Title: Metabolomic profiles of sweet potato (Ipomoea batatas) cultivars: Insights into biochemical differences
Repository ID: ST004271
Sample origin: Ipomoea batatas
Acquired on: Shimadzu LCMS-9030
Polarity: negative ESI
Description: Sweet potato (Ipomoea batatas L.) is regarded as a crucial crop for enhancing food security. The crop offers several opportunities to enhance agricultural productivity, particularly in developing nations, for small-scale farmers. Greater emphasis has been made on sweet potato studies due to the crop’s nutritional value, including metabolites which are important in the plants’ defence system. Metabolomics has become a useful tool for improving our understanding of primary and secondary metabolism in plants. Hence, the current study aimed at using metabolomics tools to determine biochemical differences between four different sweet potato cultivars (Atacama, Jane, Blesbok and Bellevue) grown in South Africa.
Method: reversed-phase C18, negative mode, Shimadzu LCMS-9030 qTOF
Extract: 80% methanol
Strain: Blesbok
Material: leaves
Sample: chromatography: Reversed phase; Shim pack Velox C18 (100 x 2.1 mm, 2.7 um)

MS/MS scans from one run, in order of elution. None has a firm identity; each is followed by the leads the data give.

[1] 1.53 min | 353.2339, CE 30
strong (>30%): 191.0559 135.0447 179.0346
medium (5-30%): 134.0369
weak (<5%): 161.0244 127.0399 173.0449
Composition C20H33O5-; not identified further. Confidence 0.93. The spectrum may be mixed.
Ranked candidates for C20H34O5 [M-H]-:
CC1CCC2(CO)C(C(=O)O)=CCCC2C1(C)CCC(CO)CCO: 0.27
something else: 0.73
Peaks:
179.0346 C9H7O4-
135.0447 C8H7O2-

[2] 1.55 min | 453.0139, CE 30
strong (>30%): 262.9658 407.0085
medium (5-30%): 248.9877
Likely inorganic or metal-containing ion. This scan alone may not settle the call. Confidence 0.78.

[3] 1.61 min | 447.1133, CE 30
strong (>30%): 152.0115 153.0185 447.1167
Ion C18H23O13-, likely [M-H]- of C18H24O13; structure open. Confidence 0.72.
Peaks:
447.1167 precursor
153.0185 C7H5O4-
152.0115 C7H4O4-•

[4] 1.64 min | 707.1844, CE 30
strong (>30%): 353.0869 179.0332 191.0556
Composition C32H35O18-; not identified further. Confidence 1.00.
Peaks:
353.0869 C16H17O9-
191.0556 C7H11O6-

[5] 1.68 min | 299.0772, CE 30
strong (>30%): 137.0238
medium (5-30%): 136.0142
Ion C13H15O8-, likely [M-H]- of C13H16O8; structure open. Confidence 0.90.
Peaks:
137.0238 C7H5O3-

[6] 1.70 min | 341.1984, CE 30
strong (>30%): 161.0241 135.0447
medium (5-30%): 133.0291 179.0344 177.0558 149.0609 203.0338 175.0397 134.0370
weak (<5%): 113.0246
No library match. Tentative formulas, best first: C18H29O6-, score 0.67. The first would be C18H30O6 as [M-H]-. Assuming C18H29O6-: peaks explained: 179.0344 C9H7O4-, 177.0558 C10H9O3-, 175.0397 C10H7O3-, 161.0241 C9H5O3-, 149.0609 C9H9O2-, 135.0447 C8H7O2-, 133.0291 C8H5O2-. The spectrum may be mixed.

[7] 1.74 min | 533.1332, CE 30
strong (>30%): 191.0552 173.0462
Ion C25H25O13-, likely [M-H]- of C25H26O13; structure open. Confidence 0.97.
Ranked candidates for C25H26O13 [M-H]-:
COc1cc(C(=O)OC2CC(O)(C(=O)O)CC(O)C2OC(=O)C=Cc2ccc(O)c(O)c2)cc(OC)c1O: 0.08
COc1cc(C(=O)OC2CC(O)(C(=O)O)CC(OC(=O)C=Cc3ccc(O)c(O)c3)C2O)cc(OC)c1O: 0.04
something else: 0.88
Peaks:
191.0552 C7H11O6-
173.0462 C7H9O5-

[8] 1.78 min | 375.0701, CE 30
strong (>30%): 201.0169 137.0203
Likely Chlorogenic Acid, O=C(C=Cc1ccc(O)c(O)c1)OC1CC(O)(C(=O)O)CC(O)C1O or a close isomer (C16H18O9, [M+Na-2H]-). This ion alone may not settle the call. Confidence 0.76.
Peaks:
201.0169 C9H6NaO4-
